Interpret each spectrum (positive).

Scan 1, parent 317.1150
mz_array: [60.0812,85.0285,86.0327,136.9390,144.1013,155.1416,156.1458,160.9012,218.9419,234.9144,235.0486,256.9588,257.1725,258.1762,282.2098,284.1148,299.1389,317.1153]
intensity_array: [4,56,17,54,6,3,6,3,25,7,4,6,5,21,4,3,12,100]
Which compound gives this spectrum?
Low-mass fragments fit 85.0285 C4H5O2+, 60.0812 C3H10N+. Possible markers: 85.0285 (the acylcarnitine marker). Retention time: 0.5 min.

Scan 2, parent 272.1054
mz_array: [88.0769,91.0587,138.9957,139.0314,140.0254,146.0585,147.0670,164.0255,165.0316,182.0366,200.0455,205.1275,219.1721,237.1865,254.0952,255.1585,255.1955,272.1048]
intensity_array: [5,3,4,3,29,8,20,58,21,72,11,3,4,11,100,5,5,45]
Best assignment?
Ranked ion formulas (unconfirmed): C11H18N3O3S+ 0.44. Retention time: 0.6 min.

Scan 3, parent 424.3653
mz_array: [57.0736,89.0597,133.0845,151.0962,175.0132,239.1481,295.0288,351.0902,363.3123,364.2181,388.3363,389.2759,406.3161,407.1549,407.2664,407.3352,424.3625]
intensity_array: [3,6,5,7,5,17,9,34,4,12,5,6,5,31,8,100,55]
ann: [null,null,null,"C6H15O4+",null,"C10H23O6+",null,null,null,null,null,null,null,null,null,"C22H47O6+ loss of NH3","precursor"]
Identity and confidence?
Likely Laureth-5, CCCCCCCCCCCCOCCOCCOCCOCCOCCO or a close isomer (C22H46O6, [M+NH4]+). Class: Organooxygen compounds. (p = 0.76). Retention time: 0.8 min.
Structure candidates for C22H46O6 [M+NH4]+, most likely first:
Laureth-5, CCCCCCCCCCCCOCCOCCOCCOCCOCCO (76%)
something else (24%)

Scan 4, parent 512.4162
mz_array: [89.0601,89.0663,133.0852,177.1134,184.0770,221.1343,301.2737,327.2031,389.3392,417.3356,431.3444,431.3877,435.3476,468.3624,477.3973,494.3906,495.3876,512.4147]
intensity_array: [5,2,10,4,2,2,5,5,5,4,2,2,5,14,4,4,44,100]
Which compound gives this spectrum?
Mass differences fit NH3 to 495.3876. Low-mass fragments fit 89.0601 C4H9O2+. Retention time: 1.0 min.

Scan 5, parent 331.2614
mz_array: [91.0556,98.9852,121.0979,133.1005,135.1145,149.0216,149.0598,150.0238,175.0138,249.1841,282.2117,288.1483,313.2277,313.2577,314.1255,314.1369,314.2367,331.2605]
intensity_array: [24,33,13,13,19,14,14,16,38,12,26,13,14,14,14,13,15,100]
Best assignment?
Ion formula probably C22H35O2+. This spectrum alone may not be enough to confirm it. Retention time: 0.9 min.

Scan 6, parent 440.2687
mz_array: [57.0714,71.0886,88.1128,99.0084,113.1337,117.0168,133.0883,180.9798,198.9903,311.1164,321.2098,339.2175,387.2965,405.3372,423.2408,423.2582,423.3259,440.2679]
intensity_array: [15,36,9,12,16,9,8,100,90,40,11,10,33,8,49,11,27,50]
ann: [null,null,null,null,null,null,null,"C4H5O6S+","C4H7O7S+","C12H23O7S+","C16H33O4S+",null,null,null,"C20H39O7S+ loss of NH3",null,null,"precursor"]
Annotation?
[M+NH4]+ of C20H38O7S, probably Docusate, CCCCC(CC)COC(=O)CC(C(=O)OCC(CC)CCCC)S(=O)(=O)O. Class: Fatty Acyls. (p = 0.74). Retention time: 1.0 min.
Structure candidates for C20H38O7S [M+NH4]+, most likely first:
Docusate, CCCCC(CC)COC(=O)CC(C(=O)OCC(CC)CCCC)S(=O)(=O)O (74%)
1,4-dioctoxy-1,4-dioxobutane-2-sulfonic acid, CCCCCCCCOC(=O)CC(C(=O)OCCCCCCCC)S(=O)(=O)O (4%)
something else (22%)

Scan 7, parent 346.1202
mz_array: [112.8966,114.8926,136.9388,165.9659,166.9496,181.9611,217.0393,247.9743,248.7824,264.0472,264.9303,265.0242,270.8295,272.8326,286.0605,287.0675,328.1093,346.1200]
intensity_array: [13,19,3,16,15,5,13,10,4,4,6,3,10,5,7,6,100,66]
ann: [null,null,null,null,null,null,null,null,null,null,null,null,null,null,"C14H9FN3O3+ loss of C3H8O",null,"C17H15FN3O3+ loss of H2O","precursor"]
What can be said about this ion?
[M+H]+ of C17H16FN3O4, probably 3-oxociprofloxacin, O=C1CN(c2cc3c(cc2F)c(=O)c(C(=O)O)cn3C2CC2)CCN1. Class: Quinolines and derivatives. (p = 0.70). Retention time: 0.4 min.
Structure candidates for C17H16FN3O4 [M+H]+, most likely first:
3-oxociprofloxacin, O=C1CN(c2cc3c(cc2F)c(=O)c(C(=O)O)cn3C2CC2)CCN1 (70%)
something else (30%)

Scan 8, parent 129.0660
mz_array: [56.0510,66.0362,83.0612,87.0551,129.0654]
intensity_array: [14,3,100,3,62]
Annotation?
Ion formula probably C5H9N2O2+. This ion alone may not settle the call. Retention time: 0.4 min.

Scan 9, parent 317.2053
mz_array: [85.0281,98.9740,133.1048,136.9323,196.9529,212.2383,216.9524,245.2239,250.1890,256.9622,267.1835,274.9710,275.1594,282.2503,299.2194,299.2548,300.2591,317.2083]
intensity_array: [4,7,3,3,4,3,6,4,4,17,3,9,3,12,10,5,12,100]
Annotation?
Low-mass fragments fit 85.0281 C4H5O2+. Retention time: 0.8 min.

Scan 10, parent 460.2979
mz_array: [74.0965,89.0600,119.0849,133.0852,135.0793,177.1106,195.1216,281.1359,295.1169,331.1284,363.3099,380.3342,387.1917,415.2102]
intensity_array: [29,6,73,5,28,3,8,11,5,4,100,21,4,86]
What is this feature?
Low-mass fragments fit 119.0849 C9H11+, 89.0600 C4H9O2+, 74.0965 C4H12N+. Retention time: 0.8 min.

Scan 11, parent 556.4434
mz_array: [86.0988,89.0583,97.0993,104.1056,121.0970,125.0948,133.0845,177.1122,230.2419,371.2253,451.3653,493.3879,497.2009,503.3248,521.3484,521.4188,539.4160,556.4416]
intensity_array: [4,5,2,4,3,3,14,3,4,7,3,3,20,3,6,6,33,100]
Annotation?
Ion C28H62NO9+, likely [M+NH4]+ of C28H58O9; structure open. Retention time: 1.0 min.

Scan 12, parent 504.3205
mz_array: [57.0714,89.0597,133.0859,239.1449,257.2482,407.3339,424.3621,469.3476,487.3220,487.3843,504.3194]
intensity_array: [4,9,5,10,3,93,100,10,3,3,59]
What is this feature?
Mass differences fit SO3 to 424.3621. Low-mass fragments fit 133.0859 C6H13O3+, 89.0597 C4H9O2+. Retention time: 1.0 min.

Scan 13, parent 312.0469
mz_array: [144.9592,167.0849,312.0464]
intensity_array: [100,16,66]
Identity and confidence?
Ranked ion formulas (unconfirmed): C13H15NO4PS+ 0.14. Retention time: 0.4 min.

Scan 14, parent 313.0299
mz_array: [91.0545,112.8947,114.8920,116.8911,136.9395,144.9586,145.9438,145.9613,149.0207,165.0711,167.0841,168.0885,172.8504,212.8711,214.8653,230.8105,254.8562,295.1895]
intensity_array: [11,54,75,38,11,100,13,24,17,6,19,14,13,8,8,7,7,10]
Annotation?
Likely inorganic or metal-containing ion. (p = 0.65). Retention time: 0.4 min.

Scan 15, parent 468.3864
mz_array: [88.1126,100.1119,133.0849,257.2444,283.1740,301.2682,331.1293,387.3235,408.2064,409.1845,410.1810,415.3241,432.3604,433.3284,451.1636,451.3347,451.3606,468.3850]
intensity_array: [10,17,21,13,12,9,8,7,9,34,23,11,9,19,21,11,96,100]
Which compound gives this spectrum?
Low-mass fragments fit 100.1119 C6H14N+, 88.1126 C5H14N+. Retention time: 0.8 min.

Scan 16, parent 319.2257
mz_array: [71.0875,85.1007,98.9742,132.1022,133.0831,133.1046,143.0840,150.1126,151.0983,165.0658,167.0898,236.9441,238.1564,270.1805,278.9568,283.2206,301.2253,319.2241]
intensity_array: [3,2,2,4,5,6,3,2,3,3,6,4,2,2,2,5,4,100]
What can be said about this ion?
Ion formula probably C18H32NaO3+. This ion alone may not settle the call. Retention time: 0.8 min.

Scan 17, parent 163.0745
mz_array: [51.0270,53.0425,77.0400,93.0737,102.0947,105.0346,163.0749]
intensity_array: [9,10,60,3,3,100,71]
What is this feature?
Ion formula probably C10H11O2+. May be an in-source fragment. Retention time: 0.5 min.

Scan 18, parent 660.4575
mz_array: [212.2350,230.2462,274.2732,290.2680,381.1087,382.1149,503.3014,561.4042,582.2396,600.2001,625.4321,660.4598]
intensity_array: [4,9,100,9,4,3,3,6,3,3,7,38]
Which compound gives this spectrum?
Ranked ion formulas (unconfirmed): C35H67NO8P+ 0.11. Retention time: 0.9 min.

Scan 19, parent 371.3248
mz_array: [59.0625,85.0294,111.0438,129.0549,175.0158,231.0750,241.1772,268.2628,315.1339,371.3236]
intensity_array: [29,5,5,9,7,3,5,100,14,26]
ann: [null,null,"C6H7O2+","C6H9O3+",null,null,null,"C17H34NO+",null,"precursor"]
Annotation?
Ion formula probably C21H43N2O3+. (p = 0.70). Retention time: 1.1 min.

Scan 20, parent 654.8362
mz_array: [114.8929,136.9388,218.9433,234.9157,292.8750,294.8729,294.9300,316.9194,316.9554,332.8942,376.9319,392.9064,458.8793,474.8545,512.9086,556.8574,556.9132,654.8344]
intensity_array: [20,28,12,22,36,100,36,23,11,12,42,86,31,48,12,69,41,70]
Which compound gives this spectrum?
Likely inorganic or metal-containing ion. (p = 0.80). Retention time: 0.4 min.

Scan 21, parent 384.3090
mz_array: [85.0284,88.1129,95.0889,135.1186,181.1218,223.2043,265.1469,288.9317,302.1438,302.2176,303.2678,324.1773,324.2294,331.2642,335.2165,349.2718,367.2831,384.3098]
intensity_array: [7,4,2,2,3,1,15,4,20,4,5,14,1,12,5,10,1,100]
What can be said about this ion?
Ion formula probably C20H43NNaO4+. This ion alone may not settle the call. Retention time: 1.1 min.

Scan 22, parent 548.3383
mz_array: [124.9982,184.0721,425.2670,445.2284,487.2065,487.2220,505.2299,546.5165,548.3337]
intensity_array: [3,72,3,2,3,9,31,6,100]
ann: [null,"C5H15NO4P+","C20H42O7P+",null,null,null,null,null,"precursor"]
Identity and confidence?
Ion formula probably C27H51NO8P+. (p = 0.82). Retention time: 1.3 min.

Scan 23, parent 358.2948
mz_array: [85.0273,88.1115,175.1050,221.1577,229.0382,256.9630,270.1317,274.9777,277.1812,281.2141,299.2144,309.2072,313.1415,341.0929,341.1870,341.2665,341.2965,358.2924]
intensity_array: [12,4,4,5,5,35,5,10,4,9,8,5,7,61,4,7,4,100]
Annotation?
Ion formula probably C20H40NO4+. This spectrum alone may not be enough to confirm it. Retention time: 0.9 min.

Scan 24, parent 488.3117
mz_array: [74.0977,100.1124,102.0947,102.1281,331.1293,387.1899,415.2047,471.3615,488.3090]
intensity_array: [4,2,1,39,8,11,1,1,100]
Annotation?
Ranked ion formulas (unconfirmed): C27H42N3O5+ 0.09. Low-mass fragments fit 102.1281 C6H16N+, 100.1124 C6H14N+. Retention time: 0.7 min.

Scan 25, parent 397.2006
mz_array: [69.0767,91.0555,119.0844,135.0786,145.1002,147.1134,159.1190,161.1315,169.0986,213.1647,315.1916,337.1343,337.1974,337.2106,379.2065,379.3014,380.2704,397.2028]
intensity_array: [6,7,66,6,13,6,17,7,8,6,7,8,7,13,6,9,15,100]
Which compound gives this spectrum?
Low-mass fragments fit 161.1315 C12H17+, 145.1002 C11H13+, 119.0844 C9H11+. Retention time: 0.7 min.

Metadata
Sample origin: Homo sapiens
Preparation in this study: Serum lipid extraction.
Run details: material: serum; clinical group: benign multiple sclerosis; method: LC-QTOF positive mode
Project: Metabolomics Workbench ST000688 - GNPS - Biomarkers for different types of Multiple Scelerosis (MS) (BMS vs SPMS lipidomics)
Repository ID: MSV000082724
